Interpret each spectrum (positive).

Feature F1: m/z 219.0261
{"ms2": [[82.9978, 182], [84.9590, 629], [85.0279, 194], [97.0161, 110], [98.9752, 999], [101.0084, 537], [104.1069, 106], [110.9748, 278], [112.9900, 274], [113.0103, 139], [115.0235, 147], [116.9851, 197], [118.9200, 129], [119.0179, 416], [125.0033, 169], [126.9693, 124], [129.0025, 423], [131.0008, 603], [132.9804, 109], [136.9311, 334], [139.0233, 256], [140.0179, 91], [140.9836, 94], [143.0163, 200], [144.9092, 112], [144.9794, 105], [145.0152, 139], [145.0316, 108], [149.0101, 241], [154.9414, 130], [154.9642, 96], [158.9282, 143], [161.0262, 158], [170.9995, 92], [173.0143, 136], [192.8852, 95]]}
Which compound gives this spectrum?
Small ions: 85.0279 C4H5O2+. Eluted at 0.2 min.

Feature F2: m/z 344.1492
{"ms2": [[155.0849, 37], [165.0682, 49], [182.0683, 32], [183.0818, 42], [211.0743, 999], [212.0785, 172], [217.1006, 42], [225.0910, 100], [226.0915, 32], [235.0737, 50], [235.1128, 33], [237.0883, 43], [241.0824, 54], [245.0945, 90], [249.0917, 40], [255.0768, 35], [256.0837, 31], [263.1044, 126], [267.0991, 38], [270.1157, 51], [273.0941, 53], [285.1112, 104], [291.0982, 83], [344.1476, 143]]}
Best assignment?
Ion formula probably C19H22NO5+. Estimated probability 0.84. Eluted at 2.5 min.
Peaks: 344.1476 C19H22NO5+ (precursor); 285.1112 C17H17O4+ (C2H5NO lost); 263.1044 C18H15O2+ (CH7NO3 lost); 245.0945 C18H13O+ (CH9NO4 lost); 235.0737 C16H11O2+; 217.1006 C17H13+; 211.0743 C14H11O2+; 165.0682 C13H9+

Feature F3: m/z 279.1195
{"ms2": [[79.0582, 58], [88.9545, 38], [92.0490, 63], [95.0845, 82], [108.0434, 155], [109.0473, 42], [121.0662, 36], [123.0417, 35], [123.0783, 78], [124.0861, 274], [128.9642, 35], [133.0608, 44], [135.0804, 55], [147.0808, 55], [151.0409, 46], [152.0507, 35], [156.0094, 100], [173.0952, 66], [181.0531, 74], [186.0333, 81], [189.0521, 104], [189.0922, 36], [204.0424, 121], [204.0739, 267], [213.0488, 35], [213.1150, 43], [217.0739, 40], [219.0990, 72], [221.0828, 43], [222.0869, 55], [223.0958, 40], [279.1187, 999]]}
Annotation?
The ion is C13H20NaO5+. This ion alone may not settle the call. Eluted at 3.0 min.

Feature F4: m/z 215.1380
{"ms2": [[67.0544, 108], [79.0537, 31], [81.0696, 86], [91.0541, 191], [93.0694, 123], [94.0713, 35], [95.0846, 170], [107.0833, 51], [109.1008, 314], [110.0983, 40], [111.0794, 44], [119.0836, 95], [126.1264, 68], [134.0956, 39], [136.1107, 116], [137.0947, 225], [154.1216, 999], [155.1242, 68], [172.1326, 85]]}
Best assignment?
Ion formula probably C10H19N2O3+. Estimated probability 0.63. Eluted at 3.1 min.
Peaks: 172.1326 C9H18NO2+ (HNCO lost); 154.1216 C9H16NO+ (CH3NO2 lost); 137.0947 C9H13O+ (CH6N2O2 lost); 136.1107 C9H14N+ (CH5NO3 lost); 126.1264 C8H16N+ (C2H3NO3 lost); 111.0794 C7H11O+; 109.1008 C8H13+; 95.0846 C7H11+; 93.0694 C7H9+; 91.0541 C7H7+; 81.0696 C6H9+; 67.0544 C5H7+
Ranked candidates for C10H18N2O3 [M+H]+: 23% 2-[1-[(carbamoylamino)methyl]cyclohexyl]acetic acid, NC(=O)NCC1(CC(=O)O)CCCCC1; 77% other

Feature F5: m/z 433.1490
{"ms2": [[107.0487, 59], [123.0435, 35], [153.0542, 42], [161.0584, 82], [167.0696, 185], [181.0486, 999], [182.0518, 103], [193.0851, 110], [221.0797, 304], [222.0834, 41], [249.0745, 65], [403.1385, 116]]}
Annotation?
Likely formula C22H24O9 ([M+H]+, ion C22H25O9+). Estimated probability 0.85. Eluted at 3.3 min.
Peaks: 249.0745 C13H13O5+; 221.0797 C12H13O4+; 193.0851 C11H13O3+; 181.0486 C9H9O4+; 167.0696 C9H11O3+; 161.0584 C10H9O2+; 153.0542 C8H9O3+; 107.0487 C7H7O+
Ranked candidates for C22H24O9 [M+H]+: 18% C=C(C(=O)c1cc(OC)c(O)c(OC)c1)C(CO)C(=O)c1cc(OC)c(O)c(OC)c1; 9% COc1cc(C2OC(=O)C3C(c4cc(OC)c(O)c(OC)c4)OCC23)cc(OC)c1O (in silico); 73% other

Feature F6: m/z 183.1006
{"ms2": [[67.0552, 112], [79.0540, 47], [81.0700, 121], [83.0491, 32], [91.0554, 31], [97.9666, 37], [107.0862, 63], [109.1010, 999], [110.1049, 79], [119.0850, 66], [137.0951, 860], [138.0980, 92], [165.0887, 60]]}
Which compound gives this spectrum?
Likely formula C10H14O3 ([M+H]+, ion C10H15O3+). Estimated probability 0.86. Eluted at 3.4 min.
Peaks: 137.0951 C9H13O+ (CH2O2 lost); 119.0850 C9H11+ (CH2O2 + H2O lost); 109.1010 C8H13+ (C2H2O3 lost); 81.0700 C6H9+; 79.0540 C6H7+

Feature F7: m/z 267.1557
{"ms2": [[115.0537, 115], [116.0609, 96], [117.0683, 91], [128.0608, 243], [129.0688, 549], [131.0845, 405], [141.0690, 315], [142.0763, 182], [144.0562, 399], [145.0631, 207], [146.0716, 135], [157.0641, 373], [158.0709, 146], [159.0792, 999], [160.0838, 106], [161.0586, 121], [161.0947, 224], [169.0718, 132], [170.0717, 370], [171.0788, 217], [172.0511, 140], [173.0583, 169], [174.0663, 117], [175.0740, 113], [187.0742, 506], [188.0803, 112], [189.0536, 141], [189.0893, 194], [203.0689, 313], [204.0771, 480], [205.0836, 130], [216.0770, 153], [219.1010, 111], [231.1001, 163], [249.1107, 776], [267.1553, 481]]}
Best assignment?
The ion is C13H24NaO4+. This ion alone may not settle the call. Eluted at 3.5 min.

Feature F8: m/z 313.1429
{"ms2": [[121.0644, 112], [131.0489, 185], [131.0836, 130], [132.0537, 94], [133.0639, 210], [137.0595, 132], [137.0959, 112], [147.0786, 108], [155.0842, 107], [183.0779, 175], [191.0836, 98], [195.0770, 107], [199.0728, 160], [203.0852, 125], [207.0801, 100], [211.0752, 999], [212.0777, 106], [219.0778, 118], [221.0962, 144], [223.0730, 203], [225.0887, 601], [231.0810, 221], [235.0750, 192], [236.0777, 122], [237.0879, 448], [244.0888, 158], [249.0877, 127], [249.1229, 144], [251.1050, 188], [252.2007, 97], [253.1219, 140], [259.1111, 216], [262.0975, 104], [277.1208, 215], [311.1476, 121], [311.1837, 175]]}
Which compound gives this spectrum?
Likely formula C19H20O4 ([M+H]+, ion C19H21O4+). Eluted at 3.5 min.

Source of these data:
Species: Mus musculus
MS platform: maXis
Preparation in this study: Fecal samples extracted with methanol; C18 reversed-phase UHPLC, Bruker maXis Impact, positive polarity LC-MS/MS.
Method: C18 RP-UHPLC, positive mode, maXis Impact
Material: feces
Extract: methanol
Dataset: SEED Mouse Fecal
Tags: mouse, fecal, SEED
